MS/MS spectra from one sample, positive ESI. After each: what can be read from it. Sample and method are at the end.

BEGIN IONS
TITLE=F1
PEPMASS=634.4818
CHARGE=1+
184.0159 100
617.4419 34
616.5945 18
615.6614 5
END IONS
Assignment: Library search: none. Formula candidates: C34H69NO7P+ 0.30. Eluted at 13.7 min.

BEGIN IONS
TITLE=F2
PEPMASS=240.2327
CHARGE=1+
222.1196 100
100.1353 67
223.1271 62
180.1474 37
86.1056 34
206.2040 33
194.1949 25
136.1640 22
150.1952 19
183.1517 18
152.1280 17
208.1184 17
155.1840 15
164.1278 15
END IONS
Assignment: Best ion formula, uncertain: C15H30NO+. Some main peaks are unassigned, so the spectrum may be mixed. Eluted at 13.5 min.

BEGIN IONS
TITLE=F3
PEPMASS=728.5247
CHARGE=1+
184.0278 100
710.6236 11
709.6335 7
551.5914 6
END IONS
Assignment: Best ion formula, uncertain: C40H75NO8P+. This ion alone may not settle the call. Eluted at 13.7 min.

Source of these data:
Sample origin: Homo sapiens
Acquired on: LTQ Orbitrap Velos
This injection: material: cells; strain: HEK293T-ACE2; treatment: SARS-CoV-2 infection (USA-WA1/2020); time: 24 h
Dataset: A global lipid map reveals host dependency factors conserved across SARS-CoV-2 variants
